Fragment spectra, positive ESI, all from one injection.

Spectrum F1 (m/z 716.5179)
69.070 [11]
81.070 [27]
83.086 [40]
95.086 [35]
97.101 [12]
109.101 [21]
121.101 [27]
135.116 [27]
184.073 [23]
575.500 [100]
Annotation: Composition C39H75NO8P+; not identified further. Class: Glycerophospholipids. tR 20.2 min.
Annotated peaks: 69.070 C5H9+; 81.070 C6H9+; 83.086 C6H11+; 95.086 C7H11+; 97.101 C7H13+; 109.101 C8H13+; 121.101 C9H13+; 135.116 C10H15+; 184.073 C5H15NO4P+

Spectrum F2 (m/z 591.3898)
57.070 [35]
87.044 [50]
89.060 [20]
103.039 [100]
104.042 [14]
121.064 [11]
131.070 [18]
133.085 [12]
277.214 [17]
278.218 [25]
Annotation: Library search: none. No formula scored well. Low-mass fragments fit 133.085 C6H13O3+, 131.070 C6H11O3+, 121.064 C8H9O+, 103.039 C4H7O3+, 89.060 C4H9O2+, 87.044 C4H7O2+, 57.070 C4H9+. tR 20.4 min.

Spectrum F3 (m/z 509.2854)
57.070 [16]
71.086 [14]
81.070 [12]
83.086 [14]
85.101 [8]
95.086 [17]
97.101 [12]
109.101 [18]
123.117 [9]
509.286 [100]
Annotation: Tentatively CC(C)(C)CC(C)(C)c1ccc(OCCOCCOCCOCCOCCOCCO)cc1 (C26H46O7, [M+K]+). Another ion of the same compound would help confirm this. tR 20.4 min.
Annotated peaks: 57.070 C4H9+; 71.086 C5H11+; 81.070 C6H9+; 83.086 C6H11+; 85.101 C6H13+; 95.086 C7H11+; 97.101 C7H13+; 109.101 C8H13+; 123.117 C9H15+; 509.286 C26H46KO7+ (precursor)

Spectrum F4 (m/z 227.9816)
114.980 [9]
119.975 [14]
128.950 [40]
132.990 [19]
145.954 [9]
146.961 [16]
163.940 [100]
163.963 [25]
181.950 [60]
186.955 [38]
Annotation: Reads as inorganic or metal-containing ion. tR 20.4 min.

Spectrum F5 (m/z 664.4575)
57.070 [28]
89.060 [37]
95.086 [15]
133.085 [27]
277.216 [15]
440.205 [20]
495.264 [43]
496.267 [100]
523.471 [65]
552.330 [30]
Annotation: Likely formula C34H62O11 ([M+NH4]+, ion C34H66NO11+). A better scan would help confirm this. tR 20.6 min.
Annotated peaks: 57.070 C4H9+; 89.060 C4H9O2+; 95.086 C7H11+; 133.085 C6H13O3+; 277.216 C18H29O2+; 523.471 C33H63O4+
Structure candidates for C34H62O11 [M+NH4]+, most likely first: Oxtoxynol-10, CC(C)(C)CC(C)(C)c1ccc(OCCOCCOCCOCCOCCOCCOCCOCCOCCOCCO)cc1: 0.39; not listed: 0.61

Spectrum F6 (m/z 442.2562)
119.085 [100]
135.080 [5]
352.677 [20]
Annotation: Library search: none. Candidate ion formulas, none certain: C26H36NO5+ (score 0.58, explains 49%). If C26H36NO5+: assigned ions: 135.080 C9H11O+, 119.085 C9H11+. tR 20.7 min.

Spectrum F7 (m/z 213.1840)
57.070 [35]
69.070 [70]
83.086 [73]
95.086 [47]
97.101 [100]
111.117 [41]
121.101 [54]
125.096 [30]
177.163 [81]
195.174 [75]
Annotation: [M+H]+ of C13H24O2; a weak lead is delta-Tridecalactone, CCCCCCCCC1CCCC(=O)O1 or something close to it. Class: Lactones. tR 20.8 min.
Annotated peaks: 57.070 C4H9+; 69.070 C5H9+; 83.086 C6H11+; 95.086 C7H11+; 97.101 C7H13+; 111.117 C8H15+; 125.096 C8H13O+ (loss of C5H12O); 177.163 C13H21+ (loss of 2 H2O); 195.174 C13H23O+ (loss of H2O)

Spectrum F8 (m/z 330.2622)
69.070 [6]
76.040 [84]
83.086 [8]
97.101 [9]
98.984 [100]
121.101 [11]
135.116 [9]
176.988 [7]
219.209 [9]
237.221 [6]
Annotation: [M+H]+ of C18H35NO4; a weak lead is 3-hydroxyhexadecanoyl glycine, CCCCCCCCCCCCCC(O)CC(=O)NCC(=O)O or something close to it. Some main peaks are unassigned, so the spectrum may be mixed. tR 20.8 min.

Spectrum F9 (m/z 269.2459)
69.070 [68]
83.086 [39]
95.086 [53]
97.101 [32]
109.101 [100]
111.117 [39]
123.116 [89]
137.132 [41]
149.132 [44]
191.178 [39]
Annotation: Likely formula C17H32O2 ([M+H]+, ion C17H33O2+). tR 21.0 min.
Annotated peaks: 69.070 C5H9+; 83.086 C6H11+; 95.086 C7H11+; 97.101 C7H13+; 109.101 C8H13+; 111.117 C8H15+; 123.116 C9H15+; 137.132 C10H17+
Structure candidates for C17H32O2 [M+H]+, most likely first: CC(O)CC1C(C)(O)CCC2C(C)(C)CCCC21C: 0.16; not listed: 0.84

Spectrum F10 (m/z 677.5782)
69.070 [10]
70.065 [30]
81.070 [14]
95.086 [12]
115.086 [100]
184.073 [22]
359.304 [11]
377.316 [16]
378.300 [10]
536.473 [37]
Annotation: [M+H]+ of C41H76N2O5; a weak lead is CCCC=CCC=CCCCCCCCC(=O)OC(CCCCCCCCCCC)CCCCCCCC(=O)NC(CCCN)C(=O)O or something close to it. tR 21.1 min.
Annotated peaks: 69.070 C5H9+; 70.065 C4H8N+; 81.070 C6H9+; 95.086 C7H11+; 115.086 C5H11N2O+; 184.073 C9H12O4+•; 359.304 C23H39N2O+; 377.316 C23H41N2O2+; 378.300 C23H40NO3+

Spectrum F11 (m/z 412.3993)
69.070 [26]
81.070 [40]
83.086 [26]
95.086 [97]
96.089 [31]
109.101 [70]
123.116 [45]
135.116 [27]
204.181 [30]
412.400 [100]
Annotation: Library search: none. No formula scored well. Low-mass fragments fit 135.116 C10H15+, 123.116 C9H15+, 109.101 C8H13+, 95.086 C7H11+, 83.086 C6H11+, 81.070 C6H9+, 69.070 C5H9+. tR 21.2 min.

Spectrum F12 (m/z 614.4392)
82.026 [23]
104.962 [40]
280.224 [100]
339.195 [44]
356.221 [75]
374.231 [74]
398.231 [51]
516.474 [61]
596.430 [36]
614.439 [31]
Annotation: Best ion formula, uncertain: C32H65NNaO6S+. tR 21.2 min.
Annotated peaks: 82.026 C2H5NNaO+; 104.962 H2NaO3S+; 280.224 C15H31NNaO2+; 339.195 C17H32NaO3S+; 398.231 C19H37NNaO4S+; 516.474 C32H63NNaO2+ (loss of H2O4S); 596.430 C32H63NNaO5S+ (loss of H2O); 614.439 C32H65NNaO6S+ (precursor)
Structure candidates for C32H65NO6S [M+Na]+, most likely first: CC(C)CCCCCCCCCCCC(O)C(CS(=O)(=O)O)NC(=O)C(O)CCCCCCCCCCC(C)C: 0.19; not listed: 0.81

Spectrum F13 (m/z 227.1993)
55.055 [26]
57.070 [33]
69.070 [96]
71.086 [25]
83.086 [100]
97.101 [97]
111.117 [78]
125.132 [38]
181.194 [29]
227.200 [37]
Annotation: Likely formula C14H26O2 ([M+H]+, ion C14H27O2+). tR 21.3 min.
Annotated peaks: 55.055 C4H7+; 57.070 C4H9+; 69.070 C5H9+; 71.086 C5H11+; 83.086 C6H11+; 97.101 C7H13+; 111.117 C8H15+; 125.132 C9H17+; 181.194 C13H25+ (loss of CH2O2); 227.200 C14H27O2+ (precursor)

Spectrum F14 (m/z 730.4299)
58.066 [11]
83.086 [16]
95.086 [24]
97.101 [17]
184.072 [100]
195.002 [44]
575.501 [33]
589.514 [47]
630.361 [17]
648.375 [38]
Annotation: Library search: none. No formula scored well. Low-mass fragments fit 97.101 C7H13+, 95.086 C7H11+, 83.086 C6H11+, 58.066 C3H8N+. tR 21.3 min.

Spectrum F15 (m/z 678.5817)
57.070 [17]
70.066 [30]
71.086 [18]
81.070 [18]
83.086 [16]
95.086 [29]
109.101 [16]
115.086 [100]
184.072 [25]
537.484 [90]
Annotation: [M+H]+ of C41H76N2O5; a weak lead is CCCC=CCC=CCCCCCCCC(=O)OC(CCCCCCCCCCC)CCCCCCCC(=O)NC(CCCN)C(=O)O or something close to it. The selected precursor is its M+1 isotope peak. tR 21.3 min.

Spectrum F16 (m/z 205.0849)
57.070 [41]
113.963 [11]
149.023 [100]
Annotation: Composition C12H13O3+; not identified further. tR 21.3 min.
Annotated peaks: 57.070 C4H9+; 149.023 C8H5O3+ (loss of C4H8)
Structure candidates for C12H14O4 [M+H-H2O]+, most likely first: Diethyl phthalate, CCOC(=O)c1ccccc1C(=O)OCC: 0.30; Monobutyl phthalate, CCCCOC(=O)c1ccccc1C(=O)O: 0.11; not listed: 0.59

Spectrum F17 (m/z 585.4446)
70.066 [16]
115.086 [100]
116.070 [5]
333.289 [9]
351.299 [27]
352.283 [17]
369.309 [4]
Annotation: Likely formula C32H60N2O7 ([M+H]+, ion C32H61N2O7+). Class: Carboxylic acids and derivatives. tR 21.4 min.
Annotated peaks: 70.066 C4H8N+; 115.086 C5H11N2O+; 116.070 C5H10NO2+; 333.289 C21H37N2O+; 351.299 C21H39N2O2+; 352.283 C21H38NO3+; 369.309 C21H41N2O3+

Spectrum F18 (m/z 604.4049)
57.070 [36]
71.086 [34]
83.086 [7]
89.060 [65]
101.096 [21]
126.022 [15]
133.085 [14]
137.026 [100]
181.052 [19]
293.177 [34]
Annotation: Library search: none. No formula scored well. Low-mass fragments fit 133.085 C6H13O3+, 101.096 C6H13O+, 89.060 C4H9O2+, 83.086 C6H11+, 71.086 C5H11+. tR 21.4 min.

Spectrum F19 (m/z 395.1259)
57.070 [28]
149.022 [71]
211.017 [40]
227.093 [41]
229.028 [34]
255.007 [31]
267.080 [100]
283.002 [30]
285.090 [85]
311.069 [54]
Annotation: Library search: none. Candidate ion formulas, none certain: C18H23N2O6S+ (score 0.12, explains 87%). Low-mass fragments fit 57.070 C4H9+. tR 21.4 min.

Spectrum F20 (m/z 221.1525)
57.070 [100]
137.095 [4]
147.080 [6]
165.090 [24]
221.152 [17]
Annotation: Tentatively 2,6-Di-tert-butyl-1,4-benzoquinone, CC(C)(C)C1=CC(=O)C=C(C(C)(C)C)C1=O (C14H20O2, [M+H]+). tR 21.5 min.
Annotated peaks: 57.070 C4H9+; 137.095 C9H13O+ (loss of C5H8O); 147.080 C10H11O+ (loss of C4H10O); 165.090 C10H13O2+ (loss of C4H8); 221.152 C14H21O2+ (precursor)
Structure candidates for C14H20O2 [M+H]+, most likely first: 2,6-Di-tert-butyl-1,4-benzoquinone, CC(C)(C)C1=CC(=O)C=C(C(C)(C)C)C1=O: 0.61; CC(C)(C)C1=CC(=O)C(C(C)(C)C)=CC1=O: 0.13; 3,5-Di-tert-butyl-o-benzoquinone, CC(C)(C)C1=CC(=O)C(=O)C(C(C)(C)C)=C1: 0.05; not listed: 0.21

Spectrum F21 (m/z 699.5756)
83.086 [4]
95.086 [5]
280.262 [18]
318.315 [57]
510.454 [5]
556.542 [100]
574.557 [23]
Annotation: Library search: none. Candidate ion formulas, none certain: C40H80N2O5P+ (score 0.19, explains 74%). tR 21.5 min.

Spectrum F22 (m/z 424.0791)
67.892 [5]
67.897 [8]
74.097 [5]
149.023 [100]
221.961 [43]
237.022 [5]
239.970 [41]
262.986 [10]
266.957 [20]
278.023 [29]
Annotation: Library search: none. No formula scored well. Losses from the precursor: C6H10O4 to 278.023. Low-mass fragments fit 74.097 C4H12N+. tR 21.5 min.

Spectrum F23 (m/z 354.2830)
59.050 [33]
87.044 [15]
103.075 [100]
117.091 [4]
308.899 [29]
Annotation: Likely formula C17H36O6 ([M+NH4]+, ion C17H40NO6+). Class: Organooxygen compounds. tR 21.6 min.
Annotated peaks: 59.050 C3H7O+; 87.044 C4H7O2+; 103.075 C5H11O2+; 117.091 C6H13O2+
Structure candidates for C17H36O6 [M+NH4]+, most likely first: CCCCOCCOCCOCOCCOCCOCCCC: 0.21; CCCCCCOCCOCCOCCOCCOCCOC: 0.07; not listed: 0.72

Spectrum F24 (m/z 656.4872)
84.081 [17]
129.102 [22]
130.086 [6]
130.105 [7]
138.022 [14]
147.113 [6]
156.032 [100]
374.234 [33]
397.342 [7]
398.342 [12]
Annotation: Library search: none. No formula scored well. Low-mass fragments fit 147.113 C6H15N2O2+, 130.086 C6H12NO2+, 129.102 C6H13N2O+, 84.081 C5H10N+. tR 21.7 min.

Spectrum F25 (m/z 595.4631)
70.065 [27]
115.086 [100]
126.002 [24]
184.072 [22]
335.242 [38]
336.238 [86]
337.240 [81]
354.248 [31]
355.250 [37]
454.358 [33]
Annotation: Likely formula C34H62N2O6 ([M+H]+, ion C34H63N2O6+). tR 21.7 min.
Annotated peaks: 70.065 C4H8N+; 115.086 C5H11N2O+; 184.072 C9H12O4+•; 335.242 C17H35O6+; 336.238 C16H34NO6+

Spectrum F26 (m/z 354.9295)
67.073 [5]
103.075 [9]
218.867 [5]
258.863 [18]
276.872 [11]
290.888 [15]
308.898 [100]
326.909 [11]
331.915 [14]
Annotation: Reads as inorganic or metal-containing ion. tR 21.8 min.

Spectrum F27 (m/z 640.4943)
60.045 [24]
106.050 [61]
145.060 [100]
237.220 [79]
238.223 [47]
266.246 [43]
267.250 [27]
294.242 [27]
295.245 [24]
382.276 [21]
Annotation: [M+H]+ of C36H66N2O7; a weak lead is CC(C)CCCCCCCC=CCCC(=O)OC(CCCCCCCCCCC(C)C)CC(=O)NCC(=O)NC(CO)C(=O)O or something close to it. Class: Carboxylic acids and derivatives. The selected precursor is its M+1 isotope peak. tR 21.8 min.

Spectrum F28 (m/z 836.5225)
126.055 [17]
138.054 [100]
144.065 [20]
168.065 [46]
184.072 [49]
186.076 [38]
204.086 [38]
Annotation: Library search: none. No formula scored well. Low-mass fragments fit 168.065 C8H10NO3+, 144.065 C6H10NO3+, 138.054 C7H8NO2+, 126.055 C6H8NO2+. tR 21.8 min.

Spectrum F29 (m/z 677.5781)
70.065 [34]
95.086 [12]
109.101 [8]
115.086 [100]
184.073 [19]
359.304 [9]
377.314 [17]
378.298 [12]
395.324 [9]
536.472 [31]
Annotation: [M+H]+ of C41H76N2O5; a weak lead is CCCC=CCC=CCCCCCCCC(=O)OC(CCCCCCCCCCC)CCCCCCCC(=O)NC(CCCN)C(=O)O or something close to it. tR 21.8 min.
Annotated peaks: 70.065 C4H8N+; 95.086 C7H11+; 109.101 C8H13+; 115.086 C5H11N2O+; 184.073 C9H12O4+•; 359.304 C23H39N2O+; 378.298 C23H40NO3+

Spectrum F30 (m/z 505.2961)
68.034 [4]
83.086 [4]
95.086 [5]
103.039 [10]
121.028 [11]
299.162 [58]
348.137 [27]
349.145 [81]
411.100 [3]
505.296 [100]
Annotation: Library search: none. No formula scored well. Low-mass fragments fit 103.039 C4H7O3+, 95.086 C7H11+. tR 21.9 min.

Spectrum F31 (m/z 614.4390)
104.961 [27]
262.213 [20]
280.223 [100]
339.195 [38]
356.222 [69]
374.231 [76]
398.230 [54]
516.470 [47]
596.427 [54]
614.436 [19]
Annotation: Best ion formula, uncertain: C32H65NNaO6S+. tR 21.9 min.

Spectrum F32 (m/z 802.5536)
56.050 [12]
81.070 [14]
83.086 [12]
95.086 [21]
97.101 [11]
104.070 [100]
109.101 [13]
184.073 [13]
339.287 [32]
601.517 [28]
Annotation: Tentatively the lipid PS 37:2 (C43H80NO10P, [M+H]+). tR 22.0 min.
Annotated peaks: 56.050 C3H6N+; 81.070 C6H9+; 83.086 C6H11+; 95.086 C7H11+; 97.101 C7H13+; 104.070 C4H10NO2+; 109.101 C8H13+; 184.073 C5H15NO4P+; 601.517 C39H69O4+

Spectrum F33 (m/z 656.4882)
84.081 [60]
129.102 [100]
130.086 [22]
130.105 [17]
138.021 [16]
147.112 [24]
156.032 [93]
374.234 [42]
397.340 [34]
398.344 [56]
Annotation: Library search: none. No formula scored well. Low-mass fragments fit 147.112 C6H15N2O2+, 130.086 C6H12NO2+, 129.102 C6H13N2O+, 84.081 C5H10N+. tR 22.0 min.

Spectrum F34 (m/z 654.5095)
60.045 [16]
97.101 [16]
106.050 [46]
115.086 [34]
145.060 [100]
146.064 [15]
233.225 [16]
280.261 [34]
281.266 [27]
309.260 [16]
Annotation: [M+H]+ of C37H68N2O7; a weak lead is CCCCCC=CCCCCCCCC(=O)OC(CCCCCCCC)CCCCCCCC(=O)NCC(=O)NC(CO)C(=O)O or something close to it. Class: Carboxylic acids and derivatives. The selected precursor is its M+1 isotope peak. tR 22.1 min.

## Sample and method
Source: Arcticibacterium luteifluviistationis
Instrument: Q Exactive Plus
Study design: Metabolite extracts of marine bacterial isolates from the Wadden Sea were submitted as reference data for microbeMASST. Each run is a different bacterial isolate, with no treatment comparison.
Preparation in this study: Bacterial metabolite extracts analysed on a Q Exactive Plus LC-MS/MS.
Material: bacterial metabolite extract
Setting: Wadden Sea isolate
Title: microbeMASST submission MPI Bremen
